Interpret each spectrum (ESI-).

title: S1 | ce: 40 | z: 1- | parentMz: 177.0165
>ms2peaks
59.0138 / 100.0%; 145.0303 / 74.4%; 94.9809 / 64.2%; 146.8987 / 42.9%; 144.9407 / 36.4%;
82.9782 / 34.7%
Reads as inorganic or metal-containing ion. A better scan would help confirm this. Confidence 0.78. The spectrum may be mixed. Elutes at 1005 s.

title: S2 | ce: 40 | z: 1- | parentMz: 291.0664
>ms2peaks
145.0296 / 100.0% = C9H5O2-; 131.0143 / 59.6%; 247.0215 / 21.5%; 244.1600 / 20.4%; 155.8255 / 19.3%
Tentative composition C18H11O4-. A better scan would help confirm this. Confidence 0.84. Elutes at 1012 s.

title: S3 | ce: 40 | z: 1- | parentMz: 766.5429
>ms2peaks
303.2336 / 100.0% = C20H31O2-; 255.2337 / 68.9% = C16H31O2-; 302.3033 / 22.8%; 766.5386 / 17.8% = C43H77NO8P- precursor; 78.9592 / 17.8% = O3P-;
480.3135 / 11.9%; 168.0445 / 6.9% = C4H11NO4P-; 595.0831 / 6.3%; 514.2835 / 6.3%; 744.6536 / 5.7%
Tentatively CCC=CCC=CCC=CCC=CCCCCCCC(=O)OCC(COP(=O)(O)OCCN(C)C)OC(=O)CCCCCCCCCCCCCCC or a related isomer (C43H78NO8P, [M-H]-). Class: Glycerophospholipids. Confidence 0.53. Elutes at 1006 s.
Possible structures for C43H78NO8P [M-H]- (probability): CCCCCC=CCC=CCC=CCC=CCCCC(=O)OC(COC(=O)CCCCCCCCCCCCCCC)COP(=O)(O)OCCN(C)C: 0.17 | CCC=CCC=CCC=CCC=CCCCCCCC(=O)OCC(COP(=O)(O)OCCN(C)C)OC(=O)CCCCCCCCCCCCCCC: 0.06 | not listed: 0.77

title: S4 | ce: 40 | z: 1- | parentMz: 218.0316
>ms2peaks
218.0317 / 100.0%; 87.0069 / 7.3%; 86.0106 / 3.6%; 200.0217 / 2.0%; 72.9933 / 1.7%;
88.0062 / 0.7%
Mass differences fit H2O to 200.0217. No formula scored well. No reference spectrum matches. Elutes at 1017 s.

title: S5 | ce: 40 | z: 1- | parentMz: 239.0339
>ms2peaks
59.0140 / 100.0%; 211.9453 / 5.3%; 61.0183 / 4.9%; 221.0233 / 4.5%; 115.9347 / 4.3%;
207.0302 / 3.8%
Candidate ion formulas, none certain: C7H12O7P- (score 0.37, explains 59%). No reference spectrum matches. The spectrum may be mixed. Elutes at 1019 s.

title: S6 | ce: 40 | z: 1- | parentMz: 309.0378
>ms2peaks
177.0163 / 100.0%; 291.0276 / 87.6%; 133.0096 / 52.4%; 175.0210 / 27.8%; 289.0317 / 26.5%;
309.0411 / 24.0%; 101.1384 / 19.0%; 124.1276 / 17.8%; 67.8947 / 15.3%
Mass differences fit H2O to 291.0276, HF to 289.0317. No formula scored well. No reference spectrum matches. Elutes at 1016 s.

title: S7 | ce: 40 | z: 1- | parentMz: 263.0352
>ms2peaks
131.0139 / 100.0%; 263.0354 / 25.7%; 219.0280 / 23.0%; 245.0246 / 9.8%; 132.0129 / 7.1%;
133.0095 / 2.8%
The ion at 131.0139 would be the monomer if this is a proton-bound dimer. Candidate ion formulas, none certain: C8H11N2O6S- (score 0.89, explains 71%). Top candidate: [M-H]- of C8H12N2O6S. If C8H11N2O6S-: fragments: 245.0246 C8H9N2O5S-, 132.0129 C4H6NO2S-. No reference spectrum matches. Elutes at 1013 s.

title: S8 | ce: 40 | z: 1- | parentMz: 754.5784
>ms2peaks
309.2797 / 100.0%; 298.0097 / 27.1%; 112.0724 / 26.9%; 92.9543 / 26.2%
Tentative composition C43H81NO7P-. Elutes at 1005 s.

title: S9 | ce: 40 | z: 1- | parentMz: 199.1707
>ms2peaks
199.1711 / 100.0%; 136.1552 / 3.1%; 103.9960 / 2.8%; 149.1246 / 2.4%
The ion is C12H23O2-. Elutes at 1014 s.

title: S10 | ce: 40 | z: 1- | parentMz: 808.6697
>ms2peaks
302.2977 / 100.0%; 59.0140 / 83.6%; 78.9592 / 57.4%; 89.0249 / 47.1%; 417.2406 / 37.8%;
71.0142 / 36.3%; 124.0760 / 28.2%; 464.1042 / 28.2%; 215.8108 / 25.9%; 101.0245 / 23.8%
Tentative composition C48H90NO8-. Elutes at 1003 s.

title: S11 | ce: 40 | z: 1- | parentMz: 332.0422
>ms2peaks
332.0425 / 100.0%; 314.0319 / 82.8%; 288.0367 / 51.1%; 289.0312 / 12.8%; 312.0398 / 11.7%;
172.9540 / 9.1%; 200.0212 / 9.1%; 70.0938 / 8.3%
Mass differences fit H2O to 314.0319. Candidate ion formulas, none certain: C13H10ClF3N3O2- (score 0.10, explains 60%). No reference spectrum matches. Elutes at 1019 s.

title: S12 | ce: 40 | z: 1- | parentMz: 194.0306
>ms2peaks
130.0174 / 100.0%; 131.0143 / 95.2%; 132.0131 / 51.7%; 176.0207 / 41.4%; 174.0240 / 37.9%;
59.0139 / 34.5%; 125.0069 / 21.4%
Mass differences fit H2O to 176.0207, HF to 174.0240. No formula scored well. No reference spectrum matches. Elutes at 1017 s.

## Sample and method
Species: Mus musculus
Acquired on: Thermo Q Exactive HF hybrid Orbitrap
This injection: genotype: FMR1 knockout; material: anterior cingulate cortex; chromatography: Reversed phase; Thermo Hypersil GOLD aQ (100 x 2.1mm,1.9um); treatment: KO; sample source: Anterior Cingulate Cortex
Dataset: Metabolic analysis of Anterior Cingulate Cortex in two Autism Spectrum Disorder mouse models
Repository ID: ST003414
